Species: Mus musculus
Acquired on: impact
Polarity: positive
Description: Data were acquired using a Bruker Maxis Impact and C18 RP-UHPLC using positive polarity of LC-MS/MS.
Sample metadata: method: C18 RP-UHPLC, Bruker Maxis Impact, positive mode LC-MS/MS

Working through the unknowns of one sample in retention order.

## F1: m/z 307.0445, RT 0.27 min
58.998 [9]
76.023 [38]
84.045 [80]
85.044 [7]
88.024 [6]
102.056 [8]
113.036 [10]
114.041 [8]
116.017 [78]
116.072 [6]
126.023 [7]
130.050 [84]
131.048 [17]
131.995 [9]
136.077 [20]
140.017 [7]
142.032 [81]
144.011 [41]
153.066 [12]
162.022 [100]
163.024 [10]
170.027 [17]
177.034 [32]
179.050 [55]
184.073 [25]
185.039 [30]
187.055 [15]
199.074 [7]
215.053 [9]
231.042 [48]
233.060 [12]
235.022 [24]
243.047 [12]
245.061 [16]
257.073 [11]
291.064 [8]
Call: Tentative composition C10H12KN4O5+. Another ion of the same compound would help confirm this. Much of the strong signal is not assigned to this ion.

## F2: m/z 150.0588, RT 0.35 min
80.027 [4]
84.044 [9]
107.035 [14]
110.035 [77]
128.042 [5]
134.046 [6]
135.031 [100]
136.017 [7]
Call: The ion is C5H12NO2S+. This scan alone may not settle the call. Much of the strong signal is not assigned to this ion.

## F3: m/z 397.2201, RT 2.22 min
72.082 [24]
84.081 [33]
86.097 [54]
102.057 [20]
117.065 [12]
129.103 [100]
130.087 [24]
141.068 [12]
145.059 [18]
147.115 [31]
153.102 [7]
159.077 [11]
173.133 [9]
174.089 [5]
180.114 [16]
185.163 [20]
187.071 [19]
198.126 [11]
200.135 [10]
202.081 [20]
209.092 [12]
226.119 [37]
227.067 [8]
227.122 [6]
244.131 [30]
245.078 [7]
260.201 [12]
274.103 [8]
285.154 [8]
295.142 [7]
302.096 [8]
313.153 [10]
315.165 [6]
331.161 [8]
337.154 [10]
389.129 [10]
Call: Small ions: 159.077 C6H11N2O3+, 130.087 C6H12NO2+, 129.103 C6H13N2O+, 86.097 C5H12N+, 84.081 C5H10N+. Often a marker: 86.097 (leucine or isoleucine immonium), 84.081 (lysine or pipecolate immonium); isomers are possible. No confident formula. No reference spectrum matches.

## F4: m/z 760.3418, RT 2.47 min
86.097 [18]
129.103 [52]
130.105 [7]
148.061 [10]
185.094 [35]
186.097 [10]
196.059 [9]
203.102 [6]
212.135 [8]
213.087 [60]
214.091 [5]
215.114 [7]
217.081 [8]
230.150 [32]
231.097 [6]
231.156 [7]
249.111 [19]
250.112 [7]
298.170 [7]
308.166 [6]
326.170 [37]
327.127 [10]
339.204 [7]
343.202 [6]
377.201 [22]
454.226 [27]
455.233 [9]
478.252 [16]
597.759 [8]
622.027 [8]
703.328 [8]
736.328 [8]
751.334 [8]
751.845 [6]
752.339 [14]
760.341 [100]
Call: Small ions: 148.061 C5H10NO4+, 129.103 C6H13N2O+, 86.097 C5H12N+. Often a marker: 86.097 (leucine or isoleucine immonium); isomers are possible. No confident formula. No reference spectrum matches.

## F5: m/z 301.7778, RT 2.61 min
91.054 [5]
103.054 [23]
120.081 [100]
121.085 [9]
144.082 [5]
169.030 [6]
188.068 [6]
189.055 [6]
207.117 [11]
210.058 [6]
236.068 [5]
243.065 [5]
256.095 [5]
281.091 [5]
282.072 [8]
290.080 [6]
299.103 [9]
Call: Small ions: 91.054 C7H7+. No confident formula. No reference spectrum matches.

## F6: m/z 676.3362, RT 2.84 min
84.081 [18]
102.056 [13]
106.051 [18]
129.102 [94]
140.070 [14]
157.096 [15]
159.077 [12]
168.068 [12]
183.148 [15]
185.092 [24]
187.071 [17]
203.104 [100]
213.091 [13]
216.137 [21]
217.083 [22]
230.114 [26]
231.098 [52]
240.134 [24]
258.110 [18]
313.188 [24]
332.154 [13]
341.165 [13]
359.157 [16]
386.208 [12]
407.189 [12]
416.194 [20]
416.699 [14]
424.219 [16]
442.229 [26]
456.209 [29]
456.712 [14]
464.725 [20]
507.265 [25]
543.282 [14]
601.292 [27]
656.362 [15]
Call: Small ions: 159.077 C6H11N2O3+, 129.102 C6H13N2O+, 102.056 C4H8NO2+, 84.081 C5H10N+. Often a marker: 84.081 (lysine or pipecolate immonium); isomers are possible. No confident formula. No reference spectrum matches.

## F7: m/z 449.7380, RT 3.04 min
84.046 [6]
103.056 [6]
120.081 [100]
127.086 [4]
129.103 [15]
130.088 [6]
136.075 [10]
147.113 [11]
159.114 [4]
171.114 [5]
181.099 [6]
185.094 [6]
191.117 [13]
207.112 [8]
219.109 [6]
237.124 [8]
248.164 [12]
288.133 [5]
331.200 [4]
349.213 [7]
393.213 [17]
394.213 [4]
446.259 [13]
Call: Small ions: 147.113 C6H15N2O2+, 129.103 C6H13N2O+, 120.081 C8H10N+. Often a marker: 120.081 (phenylalanine immonium); isomers are possible. No confident formula. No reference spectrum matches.

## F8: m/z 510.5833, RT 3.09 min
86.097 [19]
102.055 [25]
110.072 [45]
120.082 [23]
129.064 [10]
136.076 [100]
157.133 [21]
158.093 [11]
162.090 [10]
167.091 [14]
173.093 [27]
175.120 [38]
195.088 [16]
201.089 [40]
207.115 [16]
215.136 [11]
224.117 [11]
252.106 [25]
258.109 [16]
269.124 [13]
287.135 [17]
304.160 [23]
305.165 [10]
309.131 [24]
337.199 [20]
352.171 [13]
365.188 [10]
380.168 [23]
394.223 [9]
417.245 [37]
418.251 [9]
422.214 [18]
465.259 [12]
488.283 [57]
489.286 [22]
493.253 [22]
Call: Small ions: 136.076 C8H10NO+, 120.082 C8H10N+, 110.072 C5H8N3+, 102.055 C4H8NO2+, 86.097 C5H12N+. Often a marker: 136.076 (tyrosine immonium), 120.082 (phenylalanine immonium), 110.072 (histidine immonium); isomers are possible. No confident formula. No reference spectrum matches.

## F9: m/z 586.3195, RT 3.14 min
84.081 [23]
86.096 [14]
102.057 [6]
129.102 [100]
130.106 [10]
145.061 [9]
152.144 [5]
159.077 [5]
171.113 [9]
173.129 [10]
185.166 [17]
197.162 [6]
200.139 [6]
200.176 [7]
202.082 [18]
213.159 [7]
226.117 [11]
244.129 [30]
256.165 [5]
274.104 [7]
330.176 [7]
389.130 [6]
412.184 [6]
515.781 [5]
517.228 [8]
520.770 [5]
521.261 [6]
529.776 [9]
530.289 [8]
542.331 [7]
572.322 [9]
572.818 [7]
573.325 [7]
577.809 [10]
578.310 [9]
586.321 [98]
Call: Small ions: 173.129 C8H17N2O2+, 145.061 C5H9N2O3+, 129.102 C6H13N2O+, 86.096 C5H12N+, 84.081 C5H10N+. Often a marker: 84.081 (lysine or pipecolate immonium); isomers are possible. No confident formula. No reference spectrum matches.

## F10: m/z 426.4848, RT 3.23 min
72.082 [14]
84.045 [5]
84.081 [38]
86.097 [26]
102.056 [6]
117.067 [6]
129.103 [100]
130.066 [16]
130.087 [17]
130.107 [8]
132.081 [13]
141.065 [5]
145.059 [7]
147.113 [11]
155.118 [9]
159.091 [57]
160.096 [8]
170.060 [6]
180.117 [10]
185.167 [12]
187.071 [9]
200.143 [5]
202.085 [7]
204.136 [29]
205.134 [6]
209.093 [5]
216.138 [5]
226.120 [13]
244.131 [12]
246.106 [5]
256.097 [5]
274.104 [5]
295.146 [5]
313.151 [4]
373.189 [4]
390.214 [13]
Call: Small ions: 130.087 C6H12NO2+, 130.066 C9H8N+, 129.103 C6H13N2O+, 86.097 C5H12N+, 84.081 C5H10N+. Often a marker: 130.066 (indole methylene), 86.097 (leucine or isoleucine immonium), 84.081 (lysine or pipecolate immonium); isomers are possible. No confident formula. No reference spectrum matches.

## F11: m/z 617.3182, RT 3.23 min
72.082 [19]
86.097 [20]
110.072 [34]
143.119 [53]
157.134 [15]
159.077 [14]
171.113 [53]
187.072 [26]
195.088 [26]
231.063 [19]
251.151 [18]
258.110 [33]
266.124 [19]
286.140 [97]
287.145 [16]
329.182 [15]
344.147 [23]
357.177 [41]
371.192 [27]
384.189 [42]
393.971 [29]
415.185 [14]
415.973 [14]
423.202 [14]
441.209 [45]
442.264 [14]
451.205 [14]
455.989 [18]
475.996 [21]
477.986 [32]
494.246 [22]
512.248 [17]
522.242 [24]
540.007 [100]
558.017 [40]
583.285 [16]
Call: Small ions: 171.113 C8H15N2O2+, 157.134 C8H17N2O+, 143.119 C7H15N2O+, 110.072 C5H8N3+, 86.097 C5H12N+. Often a marker: 110.072 (histidine immonium), 86.097 (leucine or isoleucine immonium); isomers are possible. No confident formula. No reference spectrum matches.

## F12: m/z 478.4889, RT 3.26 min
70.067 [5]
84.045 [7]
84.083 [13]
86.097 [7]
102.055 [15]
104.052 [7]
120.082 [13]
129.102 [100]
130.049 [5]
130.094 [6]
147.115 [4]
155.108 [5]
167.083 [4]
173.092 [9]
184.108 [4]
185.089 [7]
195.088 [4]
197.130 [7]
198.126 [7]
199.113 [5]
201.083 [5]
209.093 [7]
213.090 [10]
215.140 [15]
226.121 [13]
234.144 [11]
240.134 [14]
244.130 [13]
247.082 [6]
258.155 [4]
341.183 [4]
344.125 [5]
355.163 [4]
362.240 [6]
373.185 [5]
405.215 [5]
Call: Small ions: 129.102 C6H13N2O+, 102.055 C4H8NO2+, 86.097 C5H12N+. No confident formula. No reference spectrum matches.

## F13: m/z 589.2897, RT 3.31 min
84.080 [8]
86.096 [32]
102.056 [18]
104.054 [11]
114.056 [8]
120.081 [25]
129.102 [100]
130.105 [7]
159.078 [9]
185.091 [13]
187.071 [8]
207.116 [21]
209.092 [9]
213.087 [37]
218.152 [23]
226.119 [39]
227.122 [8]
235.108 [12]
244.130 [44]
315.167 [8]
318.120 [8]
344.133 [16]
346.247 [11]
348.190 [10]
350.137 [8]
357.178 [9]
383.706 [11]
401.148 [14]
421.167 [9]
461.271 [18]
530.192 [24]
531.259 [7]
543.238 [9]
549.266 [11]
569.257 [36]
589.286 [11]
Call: Small ions: 120.081 C8H10N+, 114.056 C5H8NO2+, 86.096 C5H12N+. Often a marker: 120.081 (phenylalanine immonium), 86.096 (leucine or isoleucine immonium); isomers are possible. No confident formula. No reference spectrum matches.

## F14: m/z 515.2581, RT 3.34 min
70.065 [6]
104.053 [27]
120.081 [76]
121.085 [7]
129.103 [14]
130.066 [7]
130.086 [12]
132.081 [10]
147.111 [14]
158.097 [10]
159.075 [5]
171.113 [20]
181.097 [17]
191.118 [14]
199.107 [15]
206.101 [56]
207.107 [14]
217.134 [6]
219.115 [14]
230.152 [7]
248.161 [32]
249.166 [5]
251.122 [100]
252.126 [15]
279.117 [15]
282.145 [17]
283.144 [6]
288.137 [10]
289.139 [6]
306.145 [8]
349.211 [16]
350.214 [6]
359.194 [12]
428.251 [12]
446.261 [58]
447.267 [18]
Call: Small ions: 171.113 C8H15N2O2+, 158.097 C11H12N+, 132.081 C9H10N+, 129.103 C6H13N2O+, 120.081 C8H10N+. Often a marker: 120.081 (phenylalanine immonium); isomers are possible. No confident formula. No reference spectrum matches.

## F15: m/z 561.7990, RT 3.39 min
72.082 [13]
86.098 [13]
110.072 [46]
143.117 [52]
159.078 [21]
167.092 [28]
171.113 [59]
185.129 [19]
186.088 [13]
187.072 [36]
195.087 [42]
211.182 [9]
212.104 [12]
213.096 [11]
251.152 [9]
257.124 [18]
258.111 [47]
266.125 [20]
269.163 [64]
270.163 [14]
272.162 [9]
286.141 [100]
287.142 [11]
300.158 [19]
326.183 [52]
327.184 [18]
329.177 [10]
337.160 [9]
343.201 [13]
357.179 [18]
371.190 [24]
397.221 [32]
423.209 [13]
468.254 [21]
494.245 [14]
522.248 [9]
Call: Small ions: 171.113 C8H15N2O2+, 167.092 C6H15O5+, 110.072 C5H8N3+. Often a marker: 110.072 (histidine immonium); isomers are possible. No confident formula. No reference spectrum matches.

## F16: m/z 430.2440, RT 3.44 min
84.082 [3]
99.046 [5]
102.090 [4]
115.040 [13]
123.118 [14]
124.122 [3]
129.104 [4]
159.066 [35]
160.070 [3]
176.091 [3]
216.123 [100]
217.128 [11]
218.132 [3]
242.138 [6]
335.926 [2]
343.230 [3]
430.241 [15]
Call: Likely COC(=O)CCC(=O)OCCN1C(C)(C)CC(OC(=O)CCC(=O)OC)CC1(C)C (C21H35NO8, [M+H]+). Likely class: Carboxylic acids and derivatives.
Candidates for C21H35NO8 [M+H]+, with the chance of each: COC(=O)CCC(=O)OCCN1C(C)(C)CC(OC(=O)CCC(=O)OC)CC1(C)C (0.78); none of these (0.22)
